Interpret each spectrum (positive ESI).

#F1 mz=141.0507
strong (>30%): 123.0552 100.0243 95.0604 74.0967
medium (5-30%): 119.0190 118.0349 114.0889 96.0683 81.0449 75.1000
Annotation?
Unassigned. It comes off at 15 s.

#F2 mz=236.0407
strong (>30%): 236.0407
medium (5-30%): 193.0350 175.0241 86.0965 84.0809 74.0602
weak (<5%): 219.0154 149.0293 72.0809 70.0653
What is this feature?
Best ion formula, uncertain: C6H12KN3NaO3+. This ion alone may not settle the call. It comes off at 16 s.
Peak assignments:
236.0407 = C6H12KN3NaO3+ precursor
193.0350 = C5H11KN2NaO2+
175.0241 = C5H9KN2NaO+
86.0965 = C5H12N+
84.0809 = C5H10N+
74.0602 = C3H8NO+
72.0809 = C4H10N+
70.0653 = C4H8N+

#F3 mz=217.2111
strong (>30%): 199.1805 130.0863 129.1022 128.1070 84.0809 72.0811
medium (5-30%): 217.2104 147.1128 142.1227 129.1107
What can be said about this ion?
Likely formula C11H25N3O ([M+H]+, ion C11H26N3O+). What was isolated is the M+1 isotope of that ion. It comes off at 21 s.

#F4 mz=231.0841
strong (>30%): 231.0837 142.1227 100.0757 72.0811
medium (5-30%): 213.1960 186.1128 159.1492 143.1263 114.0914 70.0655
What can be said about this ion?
Low-mass fragments fit 100.0757 C5H10NO+, 72.0811 C4H10N+, 70.0655 C4H8N+. It comes off at 21 s.

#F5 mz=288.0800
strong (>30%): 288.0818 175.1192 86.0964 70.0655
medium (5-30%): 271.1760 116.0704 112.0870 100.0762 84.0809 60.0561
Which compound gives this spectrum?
Low-mass fragments fit 86.0964 C5H12N+, 84.0809 C5H10N+, 70.0655 C4H8N+. It comes off at 26 s.

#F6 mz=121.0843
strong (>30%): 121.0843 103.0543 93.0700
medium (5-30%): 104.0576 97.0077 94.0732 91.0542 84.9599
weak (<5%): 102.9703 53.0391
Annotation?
Composition C8H10N+; not identified further. What was isolated is the M+1 isotope of that ion. It comes off at 38 s.

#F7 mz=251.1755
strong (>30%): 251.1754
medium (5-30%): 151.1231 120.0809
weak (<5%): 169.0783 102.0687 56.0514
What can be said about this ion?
Likely formula C14H22N2O2 ([M+H]+, ion C14H23N2O2+). It comes off at 130 s.
Peak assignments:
251.1754 = C14H23N2O2+ precursor
151.1231 = C9H15N2+
120.0809 = C8H10N+
Candidates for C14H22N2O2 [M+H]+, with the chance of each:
0.33 CN(Cc1cccc(CN)c1)C(=O)OC(C)(C)C
0.03 tert-butyl N-methyl-N-(2-phenylethylamino)carbamate, CN(NCCc1ccccc1)C(=O)OC(C)(C)C
0.64 none of these

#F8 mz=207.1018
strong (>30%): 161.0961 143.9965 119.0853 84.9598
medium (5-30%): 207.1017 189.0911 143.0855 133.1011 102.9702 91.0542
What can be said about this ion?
Composition C12H15O3+; not identified further. It comes off at 163 s.
Peak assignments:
207.1017 = C12H15O3+ precursor
189.0911 = C12H13O2+
161.0961 = C11H13O+
143.0855 = C11H11+
133.1011 = C10H13+
119.0853 = C9H11+
91.0542 = C7H7+
Candidates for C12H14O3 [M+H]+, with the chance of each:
0.08 4-methyl-2-oxatricyclo[6.3.1.04,12]dodec-7-ene-3,9-dione, CC12CCC=C3C(=O)CCC(OC1=O)C32
0.08 3a,4,5,6,9,10-hexahydro-1H-benzo[d][1]benzofuran-2,8-dione, O=C1C=C2CCCC3OC(=O)CC23CC1
0.06 CC12CCC(=O)C1C1(C=CC(=O)O1)CC2
0.78 none of these

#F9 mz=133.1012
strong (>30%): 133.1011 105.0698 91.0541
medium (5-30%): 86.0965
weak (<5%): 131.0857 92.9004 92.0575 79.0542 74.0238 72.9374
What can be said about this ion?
Neutral losses: C2H4 to 105.0698, C3H6 to 91.0541. Low-mass fragments fit 105.0698 C8H9+, 91.0541 C7H7+, 79.0542 C6H7+. It comes off at 165 s.

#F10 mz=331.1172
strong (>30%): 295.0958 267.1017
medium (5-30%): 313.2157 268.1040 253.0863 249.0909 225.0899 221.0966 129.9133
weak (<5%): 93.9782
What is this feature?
Likely formula C18H18O6 ([M+H]+, ion C18H19O6+). It comes off at 205 s.
Peak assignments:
295.0958 = C18H15O4+
267.1017 = C17H15O3+
253.0863 = C16H13O3+
249.0909 = C17H13O2+
221.0966 = C16H13O+
Candidates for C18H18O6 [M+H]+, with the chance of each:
0.26 O=C(O)CCc1ccc(O)c(-c2cc(CCC(=O)O)ccc2O)c1
0.08 O=C(O)CCc1ccc(Oc2cc(CCC(=O)O)ccc2O)cc1
0.66 none of these

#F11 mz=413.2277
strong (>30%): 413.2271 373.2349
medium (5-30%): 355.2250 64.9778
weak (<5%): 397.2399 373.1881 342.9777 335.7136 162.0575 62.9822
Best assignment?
Unknown. It comes off at 239 s.

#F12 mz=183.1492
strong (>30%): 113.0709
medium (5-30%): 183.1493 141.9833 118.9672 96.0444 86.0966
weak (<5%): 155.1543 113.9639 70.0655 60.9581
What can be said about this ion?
Likely formula C10H18N2O ([M+H]+, ion C10H19N2O+). It comes off at 243 s.
Peak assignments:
183.1493 = C10H19N2O+ precursor
113.0709 = C5H9N2O+
96.0444 = C5H6NO+
86.0966 = C5H12N+

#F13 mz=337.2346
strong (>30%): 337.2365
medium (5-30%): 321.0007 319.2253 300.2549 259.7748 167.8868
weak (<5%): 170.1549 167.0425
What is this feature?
Neutral losses: H2O to 319.2253. Candidate ion formulas, none certain: C18H34NaO4+ (27% of fragment height). It comes off at 290 s.

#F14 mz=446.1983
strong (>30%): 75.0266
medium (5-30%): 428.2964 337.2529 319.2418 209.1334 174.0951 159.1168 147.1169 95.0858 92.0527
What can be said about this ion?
Low-mass fragments fit 159.1168 C12H15+, 147.1169 C11H15+, 95.0858 C7H11+. It comes off at 305 s.

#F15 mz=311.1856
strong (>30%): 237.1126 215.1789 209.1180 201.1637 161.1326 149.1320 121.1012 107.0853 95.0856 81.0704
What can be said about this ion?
Likely formula C17H26O5 ([M+H]+, ion C17H27O5+). This scan alone may not settle the call. It comes off at 313 s.
Peak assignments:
237.1126 = C13H17O4+
215.1789 = C16H23+
209.1180 = C12H17O3+
201.1637 = C15H21+
161.1326 = C12H17+
149.1320 = C11H17+
121.1012 = C9H13+
107.0853 = C8H11+
95.0856 = C7H11+
81.0704 = C6H9+

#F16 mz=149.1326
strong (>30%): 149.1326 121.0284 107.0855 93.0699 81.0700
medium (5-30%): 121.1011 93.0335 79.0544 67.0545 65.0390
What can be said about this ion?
Composition C11H17+; not identified further. It comes off at 405 s.
Peak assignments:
149.1326 = C11H17+ precursor
121.1011 = C9H13+
107.0855 = C8H11+
93.0699 = C7H9+
81.0700 = C6H9+
79.0544 = C6H7+
67.0545 = C5H7+
65.0390 = C5H5+

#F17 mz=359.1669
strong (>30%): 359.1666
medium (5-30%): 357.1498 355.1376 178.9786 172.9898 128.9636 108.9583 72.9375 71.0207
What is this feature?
Reads as iron adduct ion (FeC17H34NOCl+). This scan alone may not settle the call. It comes off at 468 s.

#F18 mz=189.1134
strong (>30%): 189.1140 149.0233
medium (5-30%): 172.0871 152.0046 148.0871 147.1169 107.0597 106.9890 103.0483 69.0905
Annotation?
Composition C10H13N4+; not identified further. This scan alone may not settle the call. It comes off at 486 s.

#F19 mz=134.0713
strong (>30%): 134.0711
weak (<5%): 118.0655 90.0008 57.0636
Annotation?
Best ion formula, uncertain: C7H8N3+. It comes off at 504 s.

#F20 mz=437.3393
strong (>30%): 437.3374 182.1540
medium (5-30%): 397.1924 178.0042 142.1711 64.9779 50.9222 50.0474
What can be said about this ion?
Composition C28H46NaO2+; not identified further. This ion alone may not settle the call. It comes off at 526 s.

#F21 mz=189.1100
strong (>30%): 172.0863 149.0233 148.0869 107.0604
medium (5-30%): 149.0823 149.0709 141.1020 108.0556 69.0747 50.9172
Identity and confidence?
Low-mass fragments fit 141.1020 C7H13N2O+, 108.0556 C5H6N3+, 107.0604 C6H7N2+. It comes off at 553 s.

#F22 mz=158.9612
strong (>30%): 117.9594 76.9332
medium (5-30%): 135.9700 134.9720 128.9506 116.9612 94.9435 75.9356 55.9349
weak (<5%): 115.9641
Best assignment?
Likely inorganic or metal-containing ion. It comes off at 720 s.

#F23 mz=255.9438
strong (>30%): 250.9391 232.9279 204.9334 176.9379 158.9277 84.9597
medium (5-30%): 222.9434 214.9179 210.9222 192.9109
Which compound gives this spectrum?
Likely inorganic or metal-containing ion. It comes off at 727 s.

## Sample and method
Sample origin: Rattus norvegicus
Acquired on: Q Exactive
Method: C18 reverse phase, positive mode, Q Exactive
Setting: site NY
Extract: 50% MeOH
Material: cecum
Data set: CMI - SEED - Cecum Metabolomics
